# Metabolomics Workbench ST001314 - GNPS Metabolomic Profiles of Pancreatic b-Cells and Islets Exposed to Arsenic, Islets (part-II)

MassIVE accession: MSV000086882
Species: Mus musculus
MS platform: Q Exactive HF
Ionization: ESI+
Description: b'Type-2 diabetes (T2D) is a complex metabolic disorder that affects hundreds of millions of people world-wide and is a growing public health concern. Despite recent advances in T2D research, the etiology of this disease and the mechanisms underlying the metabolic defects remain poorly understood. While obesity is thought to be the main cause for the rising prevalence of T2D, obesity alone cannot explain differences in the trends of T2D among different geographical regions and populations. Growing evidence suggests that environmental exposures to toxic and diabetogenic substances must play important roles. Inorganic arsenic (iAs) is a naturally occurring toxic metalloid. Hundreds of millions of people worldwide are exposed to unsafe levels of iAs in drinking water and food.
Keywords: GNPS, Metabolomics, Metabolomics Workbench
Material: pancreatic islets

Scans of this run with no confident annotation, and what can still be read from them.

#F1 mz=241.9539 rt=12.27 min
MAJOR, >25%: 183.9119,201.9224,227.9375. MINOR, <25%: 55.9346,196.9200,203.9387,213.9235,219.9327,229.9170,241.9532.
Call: Reads as inorganic or metal-containing ion.

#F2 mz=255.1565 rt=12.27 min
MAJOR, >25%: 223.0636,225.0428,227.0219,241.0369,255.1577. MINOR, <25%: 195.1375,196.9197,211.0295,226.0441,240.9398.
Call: Reads as siloxane background ion.

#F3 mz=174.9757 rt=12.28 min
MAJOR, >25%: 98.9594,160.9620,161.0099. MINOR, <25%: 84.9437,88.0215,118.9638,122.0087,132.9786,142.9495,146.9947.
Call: Reads as inorganic or metal-containing ion.

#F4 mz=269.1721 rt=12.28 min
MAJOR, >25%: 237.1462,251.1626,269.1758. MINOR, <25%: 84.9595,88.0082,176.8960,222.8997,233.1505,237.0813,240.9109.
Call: Mass differences fit H2O to 251.1626, CH4O to 237.1462.

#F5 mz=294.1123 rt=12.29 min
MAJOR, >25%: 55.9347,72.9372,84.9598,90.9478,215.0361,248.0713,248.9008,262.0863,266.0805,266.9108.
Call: Reads as iron adduct ion (FeC11H26O5+).

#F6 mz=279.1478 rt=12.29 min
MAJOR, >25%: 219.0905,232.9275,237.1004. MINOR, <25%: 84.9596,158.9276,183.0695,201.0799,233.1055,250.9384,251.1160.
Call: Mass differences fit C3H6 to 237.1004, C2H6O to 233.1055.

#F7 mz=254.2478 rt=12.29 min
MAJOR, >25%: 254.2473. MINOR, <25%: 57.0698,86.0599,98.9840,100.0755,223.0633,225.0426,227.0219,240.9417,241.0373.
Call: Reads as siloxane background ion.

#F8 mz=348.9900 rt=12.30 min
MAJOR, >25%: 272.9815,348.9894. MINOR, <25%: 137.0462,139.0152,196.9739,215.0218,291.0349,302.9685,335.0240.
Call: Likely Tris(1-chloro-2-propyl)phosphate, CC(CCl)OP(=O)(OC(C)CCl)OC(C)CCl or a close isomer (C9H18Cl3O4P, [M+Na]+). Likely class: Organic phosphoric acids and derivatives.
Ranked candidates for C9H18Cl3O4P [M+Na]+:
  48% Tris(1-chloro-2-propyl)phosphate, CC(CCl)OP(=O)(OC(C)CCl)OC(C)CCl
  7% Tris(3-chloropropyl) phosphate, O=P(OCCCCl)(OCCCCl)OCCCCl
  6% bis(1-chloropropan-2-yl) 2-chloropropyl phosphate, CC(Cl)COP(=O)(OC(C)CCl)OC(C)CCl
  6% Tris(2-chloropropyl) phosphate, CC(Cl)COP(=O)(OCC(C)Cl)OCC(C)Cl
  33% other
